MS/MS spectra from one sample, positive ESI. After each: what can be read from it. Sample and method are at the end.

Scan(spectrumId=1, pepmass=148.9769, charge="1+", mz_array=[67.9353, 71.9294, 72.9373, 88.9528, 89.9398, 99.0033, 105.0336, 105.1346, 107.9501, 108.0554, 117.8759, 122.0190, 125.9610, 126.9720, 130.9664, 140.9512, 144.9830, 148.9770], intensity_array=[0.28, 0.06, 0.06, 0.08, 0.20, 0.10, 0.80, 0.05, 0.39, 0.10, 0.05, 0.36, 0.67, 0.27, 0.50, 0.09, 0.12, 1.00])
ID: Reads as inorganic or metal-containing ion. Estimated probability 0.80. Observed at 6.7 min.

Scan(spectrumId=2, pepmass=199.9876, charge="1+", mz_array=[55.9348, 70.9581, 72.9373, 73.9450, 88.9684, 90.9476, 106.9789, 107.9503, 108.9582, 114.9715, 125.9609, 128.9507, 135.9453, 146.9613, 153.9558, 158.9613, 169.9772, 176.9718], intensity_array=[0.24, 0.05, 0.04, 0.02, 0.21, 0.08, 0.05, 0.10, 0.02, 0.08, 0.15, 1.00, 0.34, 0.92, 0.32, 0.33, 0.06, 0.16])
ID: Reads as inorganic or metal-containing ion. Estimated probability 0.80. Observed at 6.7 min.

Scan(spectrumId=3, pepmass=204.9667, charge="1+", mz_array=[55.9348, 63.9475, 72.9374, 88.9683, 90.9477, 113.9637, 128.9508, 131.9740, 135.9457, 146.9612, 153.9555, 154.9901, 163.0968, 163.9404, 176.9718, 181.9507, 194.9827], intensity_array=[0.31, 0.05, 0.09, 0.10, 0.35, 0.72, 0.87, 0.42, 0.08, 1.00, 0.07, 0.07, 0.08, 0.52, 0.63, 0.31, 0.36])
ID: Reads as inorganic or metal-containing ion. Estimated probability 0.80. Observed at 6.7 min.

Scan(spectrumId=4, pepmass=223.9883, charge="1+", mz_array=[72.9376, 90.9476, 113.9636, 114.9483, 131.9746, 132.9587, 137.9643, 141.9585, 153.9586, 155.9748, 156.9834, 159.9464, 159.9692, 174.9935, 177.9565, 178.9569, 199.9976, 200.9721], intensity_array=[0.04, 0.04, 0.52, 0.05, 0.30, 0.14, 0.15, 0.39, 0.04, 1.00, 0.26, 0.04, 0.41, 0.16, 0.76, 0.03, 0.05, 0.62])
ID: Reads as inorganic or metal-containing ion. Estimated probability 0.80. Observed at 6.7 min.

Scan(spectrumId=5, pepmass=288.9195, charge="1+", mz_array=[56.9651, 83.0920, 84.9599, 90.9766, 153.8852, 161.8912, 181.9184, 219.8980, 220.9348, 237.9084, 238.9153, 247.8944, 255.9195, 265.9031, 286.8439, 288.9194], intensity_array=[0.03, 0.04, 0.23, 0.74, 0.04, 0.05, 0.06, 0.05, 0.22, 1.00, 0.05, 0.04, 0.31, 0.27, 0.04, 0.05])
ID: Reads as inorganic or metal-containing ion. Estimated probability 0.80. Observed at 6.7 min.

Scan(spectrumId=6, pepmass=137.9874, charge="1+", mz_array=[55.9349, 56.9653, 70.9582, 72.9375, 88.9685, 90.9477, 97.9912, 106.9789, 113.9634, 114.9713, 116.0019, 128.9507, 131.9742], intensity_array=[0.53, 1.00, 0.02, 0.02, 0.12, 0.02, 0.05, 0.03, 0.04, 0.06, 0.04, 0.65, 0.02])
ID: Reads as inorganic or metal-containing ion. Estimated probability 0.80. Observed at 6.7 min.

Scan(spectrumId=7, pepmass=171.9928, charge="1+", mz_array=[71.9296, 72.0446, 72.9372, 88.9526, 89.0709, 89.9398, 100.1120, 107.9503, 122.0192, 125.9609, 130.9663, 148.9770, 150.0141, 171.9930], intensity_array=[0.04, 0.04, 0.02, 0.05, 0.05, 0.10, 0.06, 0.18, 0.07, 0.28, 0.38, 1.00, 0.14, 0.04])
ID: Reads as inorganic or metal-containing ion. Estimated probability 0.80. Observed at 6.7 min.

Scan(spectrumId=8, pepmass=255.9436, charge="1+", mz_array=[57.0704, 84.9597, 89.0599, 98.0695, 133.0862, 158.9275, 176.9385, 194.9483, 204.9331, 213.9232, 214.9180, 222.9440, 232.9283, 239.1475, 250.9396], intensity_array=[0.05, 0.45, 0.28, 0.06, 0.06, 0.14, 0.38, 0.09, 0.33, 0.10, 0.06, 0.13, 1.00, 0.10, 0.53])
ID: Reads as inorganic or metal-containing ion. Estimated probability 0.80. Observed at 6.7 min.

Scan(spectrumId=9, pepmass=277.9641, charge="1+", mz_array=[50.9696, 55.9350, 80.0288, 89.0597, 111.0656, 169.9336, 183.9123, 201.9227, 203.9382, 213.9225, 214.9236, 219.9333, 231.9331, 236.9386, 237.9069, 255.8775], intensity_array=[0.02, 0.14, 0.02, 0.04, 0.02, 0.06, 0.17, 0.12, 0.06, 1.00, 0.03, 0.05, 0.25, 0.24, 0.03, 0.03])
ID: Reads as inorganic or metal-containing ion. Estimated probability 0.80. Observed at 6.8 min.

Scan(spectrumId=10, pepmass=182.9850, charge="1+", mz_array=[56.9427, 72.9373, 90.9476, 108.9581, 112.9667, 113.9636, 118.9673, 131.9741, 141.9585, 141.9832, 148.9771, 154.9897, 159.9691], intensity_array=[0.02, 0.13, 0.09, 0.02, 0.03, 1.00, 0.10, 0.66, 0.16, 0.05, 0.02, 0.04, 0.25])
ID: Reads as inorganic or metal-containing ion. Estimated probability 0.80. Observed at 6.8 min.

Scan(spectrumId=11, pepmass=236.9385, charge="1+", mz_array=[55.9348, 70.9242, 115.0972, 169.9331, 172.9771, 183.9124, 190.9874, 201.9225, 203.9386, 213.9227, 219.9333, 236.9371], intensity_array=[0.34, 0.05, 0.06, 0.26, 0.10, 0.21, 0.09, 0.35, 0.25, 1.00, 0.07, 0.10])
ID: Reads as inorganic or metal-containing ion. Estimated probability 0.80. Observed at 6.8 min.

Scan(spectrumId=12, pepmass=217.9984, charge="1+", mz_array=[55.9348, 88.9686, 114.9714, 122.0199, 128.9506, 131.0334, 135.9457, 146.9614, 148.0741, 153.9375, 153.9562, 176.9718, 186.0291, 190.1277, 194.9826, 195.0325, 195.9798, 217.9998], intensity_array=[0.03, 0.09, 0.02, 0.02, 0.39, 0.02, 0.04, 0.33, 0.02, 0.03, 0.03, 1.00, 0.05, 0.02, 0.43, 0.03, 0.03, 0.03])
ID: Reads as inorganic or metal-containing ion. Estimated probability 0.80. Observed at 6.8 min.

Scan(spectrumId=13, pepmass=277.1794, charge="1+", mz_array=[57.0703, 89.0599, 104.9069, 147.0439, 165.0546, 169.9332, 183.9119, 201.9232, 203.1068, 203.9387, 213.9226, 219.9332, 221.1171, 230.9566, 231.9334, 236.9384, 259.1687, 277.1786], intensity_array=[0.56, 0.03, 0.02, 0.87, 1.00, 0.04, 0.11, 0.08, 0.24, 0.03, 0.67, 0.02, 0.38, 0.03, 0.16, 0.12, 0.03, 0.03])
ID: Neutral losses: C4H8 to 221.1171. Main product ions: 165.0546 C9H9O3+, 147.0439 C9H7O2+, 57.0703 C4H9+. [M+H]+ of C17H24O3, probably 3,5-Di-tert-butyl-4-hydroxycinnamic acid, (E)-, CC(C)(C)c1cc(C=CC(=O)O)cc(C(C)(C)C)c1O. Class: Cinnamic acids and derivatives. Estimated probability 0.70. Observed at 6.8 min.
Ranked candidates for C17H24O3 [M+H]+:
  3,5-Di-tert-butyl-4-hydroxycinnamic acid, (E)-, CC(C)(C)c1cc(C=CC(=O)O)cc(C(C)(C)C)c1O: 70%
  something else: 30%

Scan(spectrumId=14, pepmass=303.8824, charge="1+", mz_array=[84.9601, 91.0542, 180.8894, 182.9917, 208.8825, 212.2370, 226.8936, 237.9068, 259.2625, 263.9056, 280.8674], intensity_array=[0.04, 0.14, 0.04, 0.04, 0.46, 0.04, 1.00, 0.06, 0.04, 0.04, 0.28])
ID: Reads as inorganic or metal-containing ion. Estimated probability 0.80. Observed at 6.9 min.

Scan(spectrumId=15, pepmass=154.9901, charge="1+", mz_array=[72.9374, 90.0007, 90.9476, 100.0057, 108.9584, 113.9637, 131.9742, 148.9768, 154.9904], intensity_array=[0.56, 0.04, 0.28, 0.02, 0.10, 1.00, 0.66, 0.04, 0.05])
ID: Reads as inorganic or metal-containing ion. Estimated probability 0.80. Observed at 6.9 min.

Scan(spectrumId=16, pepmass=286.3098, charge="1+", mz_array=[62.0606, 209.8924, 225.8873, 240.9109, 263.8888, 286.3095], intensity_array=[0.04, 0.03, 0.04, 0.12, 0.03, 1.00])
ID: Best ion formula, uncertain: C18H40NO+. Observed at 6.9 min.

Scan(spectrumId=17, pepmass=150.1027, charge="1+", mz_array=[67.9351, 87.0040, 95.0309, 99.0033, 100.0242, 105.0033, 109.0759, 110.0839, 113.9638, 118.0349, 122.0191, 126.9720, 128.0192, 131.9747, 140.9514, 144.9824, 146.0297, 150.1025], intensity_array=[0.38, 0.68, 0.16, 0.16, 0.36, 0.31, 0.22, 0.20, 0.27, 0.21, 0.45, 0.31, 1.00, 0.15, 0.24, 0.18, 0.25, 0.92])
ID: Best ion formula, uncertain: C8H12N3+. This spectrum alone may not be enough to confirm it. Some main peaks are unassigned, so the spectrum may be mixed. Observed at 6.9 min.

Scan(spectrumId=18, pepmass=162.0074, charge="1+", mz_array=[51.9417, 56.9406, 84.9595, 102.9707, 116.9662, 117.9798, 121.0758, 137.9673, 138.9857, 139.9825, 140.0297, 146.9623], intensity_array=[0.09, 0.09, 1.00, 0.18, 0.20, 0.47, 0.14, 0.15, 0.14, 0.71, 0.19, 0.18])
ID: Reads as inorganic or metal-containing ion. Estimated probability 0.80. Observed at 7.0 min.

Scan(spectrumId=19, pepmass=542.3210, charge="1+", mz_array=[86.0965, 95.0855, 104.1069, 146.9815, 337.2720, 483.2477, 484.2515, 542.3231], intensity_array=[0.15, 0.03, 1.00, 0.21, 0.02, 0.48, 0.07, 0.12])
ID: Neutral losses: C3H9N to 483.2477. Assigned ions: 483.2477 C23H41NaO7P+, 146.9815 C2H5NaO4P+, 104.1069 C5H14NO+, 86.0965 C5H12N+. Ion C26H50NNaO7P+, likely [M+Na]+ of C26H50NO7P; structure open. Class: Glycerophospholipids. Estimated probability 0.96. Observed at 7.0 min.

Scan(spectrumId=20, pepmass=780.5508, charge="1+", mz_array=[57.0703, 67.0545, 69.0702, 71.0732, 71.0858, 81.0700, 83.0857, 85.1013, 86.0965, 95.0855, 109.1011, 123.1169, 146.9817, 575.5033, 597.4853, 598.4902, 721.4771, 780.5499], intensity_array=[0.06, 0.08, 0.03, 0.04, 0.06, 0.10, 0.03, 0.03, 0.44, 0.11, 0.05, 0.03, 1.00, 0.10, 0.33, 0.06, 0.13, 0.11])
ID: Neutral losses: C3H9N to 721.4771. Fragments: 721.4771 C39H71NaO8P+, 146.9817 C2H5NaO4P+, 95.0855 C7H11+, 86.0965 C5H12N+, 81.0700 C6H9+, 67.0545 C5H7+. Ion C42H80NNaO8P+, likely [M+Na]+ of C42H80NO8P; structure open. Class: Glycerophospholipids. Estimated probability 0.89. Observed at 7.0 min.

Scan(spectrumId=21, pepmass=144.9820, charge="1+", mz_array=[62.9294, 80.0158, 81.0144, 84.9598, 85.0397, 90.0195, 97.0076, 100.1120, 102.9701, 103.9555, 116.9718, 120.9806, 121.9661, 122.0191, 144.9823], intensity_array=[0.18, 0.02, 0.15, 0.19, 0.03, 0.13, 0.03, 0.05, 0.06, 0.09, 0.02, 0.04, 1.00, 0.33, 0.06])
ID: Reads as inorganic or metal-containing ion. Estimated probability 0.80. Observed at 7.0 min.

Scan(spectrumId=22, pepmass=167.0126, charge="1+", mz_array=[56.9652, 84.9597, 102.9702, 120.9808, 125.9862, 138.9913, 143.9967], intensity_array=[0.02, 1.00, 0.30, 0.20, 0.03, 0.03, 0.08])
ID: Reads as inorganic or metal-containing ion. Estimated probability 0.80. Observed at 7.0 min.

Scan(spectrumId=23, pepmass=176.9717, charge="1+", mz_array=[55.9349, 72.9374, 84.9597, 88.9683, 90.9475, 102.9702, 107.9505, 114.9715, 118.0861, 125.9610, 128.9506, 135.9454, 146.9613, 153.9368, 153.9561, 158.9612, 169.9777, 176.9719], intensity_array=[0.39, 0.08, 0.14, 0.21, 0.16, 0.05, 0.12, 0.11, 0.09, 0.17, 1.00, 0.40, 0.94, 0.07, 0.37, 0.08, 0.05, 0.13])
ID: Reads as inorganic or metal-containing ion. Estimated probability 0.80. Observed at 7.1 min.

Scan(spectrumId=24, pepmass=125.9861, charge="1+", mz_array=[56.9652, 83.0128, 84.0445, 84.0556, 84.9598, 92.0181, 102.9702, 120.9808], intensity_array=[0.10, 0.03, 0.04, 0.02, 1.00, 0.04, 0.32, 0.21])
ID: Probably not a sample metabolite as such: calcium adduct ion, CaC3H4NO2+. Estimated probability 0.65. Observed at 7.1 min.

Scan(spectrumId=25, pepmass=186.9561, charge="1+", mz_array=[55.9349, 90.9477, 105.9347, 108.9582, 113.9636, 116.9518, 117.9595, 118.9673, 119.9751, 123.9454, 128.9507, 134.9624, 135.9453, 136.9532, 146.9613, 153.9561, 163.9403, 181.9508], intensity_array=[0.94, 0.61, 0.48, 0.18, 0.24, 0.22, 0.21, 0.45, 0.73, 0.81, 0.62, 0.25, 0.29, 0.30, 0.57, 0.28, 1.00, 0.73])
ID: Reads as inorganic or metal-containing ion. Estimated probability 0.80. Observed at 7.1 min.

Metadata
Organism: Homo sapiens
Instrument: Q Exactive
Preparation in this study: 80% ethanol extraction of NIST SRM 1950; UHPLC on Phenomenex Kinetex (1.3, 1.7, 2.6 um) and Luna (1.6 um Polar, PS) C18 columns; Thermo Q Exactive, positive mode, DDA MS2.
This injection: dose: dilution factor 125; material: serum (NIST SRM 1950); method: Kinetex 1.3 um C18; extract: 80% ethanol
Project: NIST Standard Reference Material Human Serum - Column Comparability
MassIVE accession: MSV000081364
